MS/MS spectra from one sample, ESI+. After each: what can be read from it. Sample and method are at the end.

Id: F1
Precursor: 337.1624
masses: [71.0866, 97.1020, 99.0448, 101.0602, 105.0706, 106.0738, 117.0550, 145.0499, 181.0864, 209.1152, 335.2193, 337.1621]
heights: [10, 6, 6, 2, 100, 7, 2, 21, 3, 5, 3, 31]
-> Ion C16H26NaO6+, likely [M+Na]+ of C16H26O6; structure open. This ion alone may not settle the call. Estimated probability 0.78. Retention 12.9 min.
Peak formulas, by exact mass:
- 71.0866 = C5H11+
- 97.1020 = C7H13+
- 99.0448 = C5H7O2+
- 105.0706 = C8H9+
- 145.0499 = C6H9O4+
- 209.1152 = C10H18NaO3+
- 337.1621 = precursor

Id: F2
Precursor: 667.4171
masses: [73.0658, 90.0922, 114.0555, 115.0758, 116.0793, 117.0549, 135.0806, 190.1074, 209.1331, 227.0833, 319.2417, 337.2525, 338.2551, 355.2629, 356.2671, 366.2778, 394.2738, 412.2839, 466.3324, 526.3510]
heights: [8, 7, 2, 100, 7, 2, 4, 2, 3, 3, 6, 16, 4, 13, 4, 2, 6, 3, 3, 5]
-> Small ions: 115.0758 C6H11O2+, 90.0922 C4H12NO+. Retention 12.9 min.

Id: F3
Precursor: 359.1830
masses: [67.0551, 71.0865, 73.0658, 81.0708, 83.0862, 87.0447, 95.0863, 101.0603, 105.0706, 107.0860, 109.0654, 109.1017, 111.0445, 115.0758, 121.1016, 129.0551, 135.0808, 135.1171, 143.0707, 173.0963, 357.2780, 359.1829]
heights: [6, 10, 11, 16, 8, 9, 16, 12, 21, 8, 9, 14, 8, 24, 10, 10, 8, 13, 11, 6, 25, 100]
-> Best ion formula, uncertain: C19H28NaO5+. Estimated probability 0.72. Retention 12.9 min.
Peak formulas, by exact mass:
- 67.0551 = C5H7+
- 71.0865 = C5H11+
- 73.0658 = C4H9O+
- 81.0708 = C6H9+
- 83.0862 = C6H11+
- 87.0447 = C4H7O2+
- 95.0863 = C7H11+
- 101.0603 = C5H9O2+
- 105.0706 = C8H9+
- 107.0860 = C8H11+
- 109.0654 = C7H9O+
- 109.1017 = C8H13+
- 111.0445 = C6H7O2+
- 115.0758 = C6H11O2+
- 121.1016 = C9H13+
- 129.0551 = C6H9O3+
- 135.0808 = C9H11O+
- 135.1171 = C10H15+
- 173.0963 = C12H13O+
- 359.1829 = precursor

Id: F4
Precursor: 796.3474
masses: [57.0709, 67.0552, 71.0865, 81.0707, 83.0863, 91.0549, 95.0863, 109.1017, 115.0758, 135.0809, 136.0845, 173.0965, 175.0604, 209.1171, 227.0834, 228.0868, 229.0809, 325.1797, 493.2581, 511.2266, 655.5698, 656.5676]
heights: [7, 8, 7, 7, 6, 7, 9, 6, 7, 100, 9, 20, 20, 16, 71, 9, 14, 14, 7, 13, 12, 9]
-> Small ions: 135.0809 C9H11O+, 115.0758 C6H11O2+, 109.1017 C8H13+, 95.0863 C7H11+, 91.0549 C7H7+, 83.0863 C6H11+, 81.0707 C6H9+, 71.0865 C5H11+. Retention 12.9 min.

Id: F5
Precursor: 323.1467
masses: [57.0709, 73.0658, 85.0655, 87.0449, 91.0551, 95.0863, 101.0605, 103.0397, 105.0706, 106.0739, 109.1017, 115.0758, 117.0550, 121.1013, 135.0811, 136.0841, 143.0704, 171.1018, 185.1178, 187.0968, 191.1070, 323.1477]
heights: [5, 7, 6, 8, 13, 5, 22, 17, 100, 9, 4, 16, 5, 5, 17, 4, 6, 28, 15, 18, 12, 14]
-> Ion C15H24NaO6+, likely [M+Na]+ of C15H24O6; structure open. Estimated probability 0.81. Retention 12.9 min.
Peak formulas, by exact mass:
- 57.0709 = C4H9+
- 73.0658 = C4H9O+
- 85.0655 = C5H9O+
- 87.0449 = C4H7O2+
- 91.0551 = C7H7+
- 95.0863 = C7H11+
- 101.0605 = C5H9O2+
- 103.0397 = C4H7O3+
- 105.0706 = C8H9+
- 109.1017 = C8H13+
- 115.0758 = C6H11O2+
- 117.0550 = C5H9O3+
- 121.1013 = C9H13+
- 135.0811 = C9H11O+
- 171.1018 = C9H15O3+
- 185.1178 = C10H17O3+
- 187.0968 = C9H15O4+
- 191.1070 = C12H15O2+
- 323.1477 = precursor

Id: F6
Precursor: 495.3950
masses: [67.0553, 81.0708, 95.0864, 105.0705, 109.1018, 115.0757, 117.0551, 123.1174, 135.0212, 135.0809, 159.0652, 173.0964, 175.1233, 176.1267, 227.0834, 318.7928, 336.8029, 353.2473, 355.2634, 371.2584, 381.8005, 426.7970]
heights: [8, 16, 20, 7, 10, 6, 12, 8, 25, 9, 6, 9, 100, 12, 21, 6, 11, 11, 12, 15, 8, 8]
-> Small ions: 135.0809 C9H11O+, 123.1174 C9H15+, 117.0551 C5H9O3+, 115.0757 C6H11O2+, 109.1018 C8H13+, 105.0705 C8H9+, 95.0864 C7H11+, 81.0708 C6H9+. Ranked ion formulas (unconfirmed): C32H51N2O2+ (57% of fragment height). Retention 13.0 min.

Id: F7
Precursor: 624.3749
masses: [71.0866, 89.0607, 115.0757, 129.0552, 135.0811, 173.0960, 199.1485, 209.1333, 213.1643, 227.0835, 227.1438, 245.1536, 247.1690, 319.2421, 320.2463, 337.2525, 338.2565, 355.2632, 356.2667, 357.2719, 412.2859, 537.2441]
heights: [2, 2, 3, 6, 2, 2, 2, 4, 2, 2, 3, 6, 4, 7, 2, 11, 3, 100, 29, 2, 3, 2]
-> Best ion formula, uncertain: C33H54NO10+. Estimated probability 0.54. Retention 13.0 min.
Peak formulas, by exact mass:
- 129.0552 = C6H9O3+
- 245.1536 = C16H21O2+
- 319.2421 = C24H31+
- 337.2525 = C24H33O+
- 355.2632 = C24H35O2+

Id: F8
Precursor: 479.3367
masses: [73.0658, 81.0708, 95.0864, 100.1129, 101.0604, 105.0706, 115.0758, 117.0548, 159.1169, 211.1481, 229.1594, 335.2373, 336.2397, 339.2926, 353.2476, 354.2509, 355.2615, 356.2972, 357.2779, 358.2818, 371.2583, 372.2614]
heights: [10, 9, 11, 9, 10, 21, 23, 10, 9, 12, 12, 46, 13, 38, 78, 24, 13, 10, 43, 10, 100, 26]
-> Ion C28H47O6+, likely [M+H]+ of C28H46O6; structure open. Much of the strong signal is not assigned to this ion. Retention 13.0 min.

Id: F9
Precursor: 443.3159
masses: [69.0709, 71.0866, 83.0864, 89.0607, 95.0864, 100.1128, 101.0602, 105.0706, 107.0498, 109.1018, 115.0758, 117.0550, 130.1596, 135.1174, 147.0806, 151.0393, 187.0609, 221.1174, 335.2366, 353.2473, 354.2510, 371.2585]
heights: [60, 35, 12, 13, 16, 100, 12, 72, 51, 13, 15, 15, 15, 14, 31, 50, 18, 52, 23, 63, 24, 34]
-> Ion formula C28H43O4+; adduct and structure open. Class: Steroids and steroid derivatives. A better scan would help confirm this. Estimated probability 0.90. Retention 13.0 min.
Peak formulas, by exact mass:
- 69.0709 = C5H9+
- 71.0866 = C5H11+
- 83.0864 = C6H11+
- 95.0864 = C7H11+
- 101.0602 = C5H9O2+
- 105.0706 = C8H9+
- 107.0498 = C7H7O+
- 109.1018 = C8H13+
- 115.0758 = C6H11O2+
- 117.0550 = C5H9O3+
- 135.1174 = C10H15+
- 147.0806 = C10H11O+
- 151.0393 = C8H7O3+
- 221.1174 = C13H17O3+
- 353.2473 = C24H33O2+ (C4H10O2 lost)
- 371.2585 = C24H35O3+ (C4H8O lost)

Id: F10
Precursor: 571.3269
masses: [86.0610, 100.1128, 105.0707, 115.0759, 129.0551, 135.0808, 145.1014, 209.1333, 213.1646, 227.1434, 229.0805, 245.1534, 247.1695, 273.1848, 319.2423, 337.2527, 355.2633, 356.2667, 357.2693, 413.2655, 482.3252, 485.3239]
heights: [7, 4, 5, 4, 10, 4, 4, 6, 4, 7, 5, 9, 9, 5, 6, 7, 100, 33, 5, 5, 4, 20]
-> Small ions: 129.0551 C6H9O3+, 105.0707 C8H9+, 86.0610 C4H8NO+. Retention 13.0 min.

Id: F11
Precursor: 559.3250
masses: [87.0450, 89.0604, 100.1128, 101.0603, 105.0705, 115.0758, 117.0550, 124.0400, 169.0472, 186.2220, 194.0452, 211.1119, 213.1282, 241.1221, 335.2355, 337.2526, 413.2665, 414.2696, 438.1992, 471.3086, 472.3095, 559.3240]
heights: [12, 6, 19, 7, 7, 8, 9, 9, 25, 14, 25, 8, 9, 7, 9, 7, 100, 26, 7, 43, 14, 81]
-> Small ions: 124.0400 C6H6NO2+, 117.0550 C5H9O3+, 115.0758 C6H11O2+, 105.0705 C8H9+, 101.0603 C5H9O2+, 100.1128 C6H14N+, 89.0604 C4H9O2+, 87.0450 C4H7O2+. Retention 13.0 min.

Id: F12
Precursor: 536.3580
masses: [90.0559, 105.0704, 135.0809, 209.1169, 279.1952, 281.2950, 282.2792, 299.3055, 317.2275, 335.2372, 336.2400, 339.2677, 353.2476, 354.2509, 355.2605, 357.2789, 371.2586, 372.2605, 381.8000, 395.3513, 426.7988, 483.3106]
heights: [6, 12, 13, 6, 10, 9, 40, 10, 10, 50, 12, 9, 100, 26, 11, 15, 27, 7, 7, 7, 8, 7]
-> Best ion formula, uncertain: C30H50NO7+. Retention 13.0 min.

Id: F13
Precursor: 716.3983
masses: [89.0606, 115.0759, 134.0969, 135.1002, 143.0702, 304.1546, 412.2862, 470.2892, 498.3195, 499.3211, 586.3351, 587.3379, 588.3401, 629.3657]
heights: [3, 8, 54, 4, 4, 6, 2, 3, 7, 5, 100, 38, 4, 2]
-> Small ions: 134.0969 C9H12N+, 115.0759 C6H11O2+. Retention 13.0 min.

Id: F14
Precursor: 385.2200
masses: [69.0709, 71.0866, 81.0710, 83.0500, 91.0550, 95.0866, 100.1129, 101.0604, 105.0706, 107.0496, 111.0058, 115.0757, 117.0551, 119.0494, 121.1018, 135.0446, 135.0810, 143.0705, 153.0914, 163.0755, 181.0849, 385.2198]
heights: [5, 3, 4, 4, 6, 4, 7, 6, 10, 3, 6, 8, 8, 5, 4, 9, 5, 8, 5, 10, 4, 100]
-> Small ions: 135.0810 C9H11O+, 121.1018 C9H13+, 117.0551 C5H9O3+, 115.0757 C6H11O2+, 107.0496 C7H7O+, 105.0706 C8H9+, 101.0604 C5H9O2+, 100.1129 C6H14N+, 91.0550 C7H7+, 83.0500 C5H7O+. Retention 13.0 min.

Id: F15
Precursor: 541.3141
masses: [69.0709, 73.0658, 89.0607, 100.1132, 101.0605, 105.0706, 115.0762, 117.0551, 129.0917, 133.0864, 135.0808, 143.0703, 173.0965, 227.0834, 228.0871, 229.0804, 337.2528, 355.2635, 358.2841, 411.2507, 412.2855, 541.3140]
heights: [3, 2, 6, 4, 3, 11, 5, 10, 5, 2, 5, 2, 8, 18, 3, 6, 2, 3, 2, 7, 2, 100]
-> Ion C30H46NaO7+, likely [M+Na]+ of C30H46O7; structure open. A better scan would help confirm this. Estimated probability 0.72. Retention 13.0 min.
Structure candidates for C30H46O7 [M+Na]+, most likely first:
- Cucurbitacin F, CC(C)(O)C=CC(=O)C(C)(O)C1C(O)CC2(C)C3CC=C4C(CC(O)C(O)C4(C)C)C3(C)C(=O)CC12C 11%
- none of these 89%
Peak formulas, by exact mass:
- 69.0709 = C5H9+
- 73.0658 = C4H9O+
- 101.0605 = C5H9O2+
- 105.0706 = C8H9+
- 115.0762 = C6H11O2+
- 117.0551 = C5H9O3+
- 129.0917 = C7H13O2+
- 135.0808 = C9H11O+
- 173.0965 = C12H13O+
- 337.2528 = C24H33O+
- 411.2507 = C24H36NaO4+
- 541.3140 = precursor

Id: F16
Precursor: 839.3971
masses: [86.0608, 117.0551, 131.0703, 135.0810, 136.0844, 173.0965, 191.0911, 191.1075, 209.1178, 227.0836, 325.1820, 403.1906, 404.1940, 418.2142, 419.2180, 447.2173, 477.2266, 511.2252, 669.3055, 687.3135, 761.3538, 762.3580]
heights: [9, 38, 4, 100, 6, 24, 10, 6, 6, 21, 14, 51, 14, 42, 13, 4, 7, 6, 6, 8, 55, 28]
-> Losses from the precursor: C6H6 to 761.3538. Small ions: 135.0810 C9H11O+, 117.0551 C5H9O3+, 86.0608 C4H8NO+. Retention 13.0 min.

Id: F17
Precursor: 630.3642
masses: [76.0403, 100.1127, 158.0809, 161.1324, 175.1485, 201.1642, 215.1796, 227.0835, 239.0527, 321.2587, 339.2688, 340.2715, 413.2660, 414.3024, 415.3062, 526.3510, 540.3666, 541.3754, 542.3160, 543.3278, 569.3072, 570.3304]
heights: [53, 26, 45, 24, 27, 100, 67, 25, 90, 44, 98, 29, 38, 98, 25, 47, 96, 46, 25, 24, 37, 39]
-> Small ions: 161.1324 C12H17+, 100.1127 C6H14N+, 76.0403 C2H6NO2+. Retention 13.1 min.

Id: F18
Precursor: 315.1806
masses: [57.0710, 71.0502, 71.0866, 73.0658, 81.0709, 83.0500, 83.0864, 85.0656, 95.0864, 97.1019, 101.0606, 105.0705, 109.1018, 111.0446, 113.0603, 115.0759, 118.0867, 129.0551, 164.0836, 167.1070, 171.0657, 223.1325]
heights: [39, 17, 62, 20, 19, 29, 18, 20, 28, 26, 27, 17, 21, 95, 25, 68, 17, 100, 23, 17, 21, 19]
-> Ion C16H27O6+, likely [M+H]+ of C16H26O6; structure open. Estimated probability 0.83. Retention 13.1 min.
Peak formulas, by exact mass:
- 57.0710 = C4H9+
- 71.0502 = C4H7O+
- 71.0866 = C5H11+
- 73.0658 = C4H9O+
- 81.0709 = C6H9+
- 83.0500 = C5H7O+
- 83.0864 = C6H11+
- 85.0656 = C5H9O+
- 95.0864 = C7H11+
- 97.1019 = C7H13+
- 101.0606 = C5H9O2+
- 105.0705 = C8H9+
- 109.1018 = C8H13+
- 111.0446 = C6H7O2+
- 113.0603 = C6H9O2+
- 115.0759 = C6H11O2+
- 129.0551 = C6H9O3+
- 164.0836 = C10H12O2+•
- 167.1070 = C10H15O2+
- 171.0657 = C8H11O4+
- 223.1325 = C13H19O3+ (C3H8O3 lost)

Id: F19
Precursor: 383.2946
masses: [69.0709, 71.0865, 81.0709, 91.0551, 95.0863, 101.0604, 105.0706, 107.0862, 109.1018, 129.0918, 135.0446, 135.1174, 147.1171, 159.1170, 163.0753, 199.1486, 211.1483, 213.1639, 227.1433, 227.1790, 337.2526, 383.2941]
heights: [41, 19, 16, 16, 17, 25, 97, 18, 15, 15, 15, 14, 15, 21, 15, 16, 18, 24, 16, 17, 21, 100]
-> Best ion formula, uncertain: C26H39O2+. Estimated probability 0.84. Retention 13.1 min.
Peak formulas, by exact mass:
- 69.0709 = C5H9+
- 71.0865 = C5H11+
- 81.0709 = C6H9+
- 91.0551 = C7H7+
- 95.0863 = C7H11+
- 101.0604 = C5H9O2+
- 105.0706 = C8H9+
- 107.0862 = C8H11+
- 109.1018 = C8H13+
- 129.0918 = C7H13O2+
- 135.0446 = C8H7O2+
- 135.1174 = C10H15+
- 147.1171 = C11H15+
- 159.1170 = C12H15+
- 163.0753 = C10H11O2+
- 199.1486 = C15H19+
- 211.1483 = C16H19+
- 213.1639 = C16H21+
- 227.1433 = C16H19O+
- 227.1790 = C17H23+
- 337.2526 = C24H33O+ (C2H6O lost)
- 383.2941 = precursor

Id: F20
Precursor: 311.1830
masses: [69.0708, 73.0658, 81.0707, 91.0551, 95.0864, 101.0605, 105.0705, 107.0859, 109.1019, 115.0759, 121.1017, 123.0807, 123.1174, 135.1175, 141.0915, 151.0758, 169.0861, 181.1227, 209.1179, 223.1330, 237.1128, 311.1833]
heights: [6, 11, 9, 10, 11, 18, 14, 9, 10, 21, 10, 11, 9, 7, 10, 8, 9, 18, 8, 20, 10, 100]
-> Best ion formula, uncertain: C15H28NaO5+. This ion alone may not settle the call. Estimated probability 0.84. Retention 13.1 min.
Peak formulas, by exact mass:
- 69.0708 = C5H9+
- 73.0658 = C4H9O+
- 81.0707 = C6H9+
- 91.0551 = C7H7+
- 95.0864 = C7H11+
- 101.0605 = C5H9O2+
- 105.0705 = C8H9+
- 107.0859 = C8H11+
- 109.1019 = C8H13+
- 115.0759 = C6H11O2+
- 121.1017 = C9H13+
- 123.0807 = C8H11O+
- 123.1174 = C9H15+
- 135.1175 = C10H15+
- 141.0915 = C8H13O2+
- 151.0758 = C9H11O2+
- 169.0861 = C9H13O3+
- 181.1227 = C11H17O2+
- 209.1179 = C12H17O3+
- 223.1330 = C13H19O3+ (C2H9NaO2 lost)
- 311.1833 = precursor

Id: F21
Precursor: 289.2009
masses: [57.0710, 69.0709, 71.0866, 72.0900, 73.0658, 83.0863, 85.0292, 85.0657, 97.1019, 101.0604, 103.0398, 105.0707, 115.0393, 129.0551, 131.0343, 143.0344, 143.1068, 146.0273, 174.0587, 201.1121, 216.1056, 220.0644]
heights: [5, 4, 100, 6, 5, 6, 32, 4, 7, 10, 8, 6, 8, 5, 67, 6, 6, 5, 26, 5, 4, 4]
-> Ion C15H29O5+, likely [M+H]+ of C15H28O5; structure open. Estimated probability 0.75. Retention 13.1 min.
Peak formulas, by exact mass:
- 57.0710 = C4H9+
- 69.0709 = C5H9+
- 71.0866 = C5H11+
- 73.0658 = C4H9O+
- 83.0863 = C6H11+
- 85.0292 = C4H5O2+
- 97.1019 = C7H13+
- 101.0604 = C5H9O2+
- 103.0398 = C4H7O3+
- 105.0707 = C8H9+
- 115.0393 = C5H7O3+
- 129.0551 = C6H9O3+
- 131.0343 = C5H7O4+
- 143.0344 = C6H7O4+
- 143.1068 = C8H15O2+
- 201.1121 = C10H17O4+ (C5H12O lost)

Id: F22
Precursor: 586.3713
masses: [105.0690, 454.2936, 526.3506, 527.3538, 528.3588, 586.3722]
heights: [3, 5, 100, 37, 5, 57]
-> Best ion formula, uncertain: C32H53NNaO7+. Estimated probability 0.61. Retention 13.1 min.
Peak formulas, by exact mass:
- 454.2936 = C26H41NNaO4+
- 526.3506 = C30H49NNaO5+ (C2H4O2 lost)
- 586.3722 = precursor

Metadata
Species: Fusarium fujikuroi
Instrument: Q Exactive
Sample: material: culture extract; medium: high-nitrogen ICI medium (60 mM NH4NO3); treatment: unconditioned medium control
Dataset: Fusarium
Accession: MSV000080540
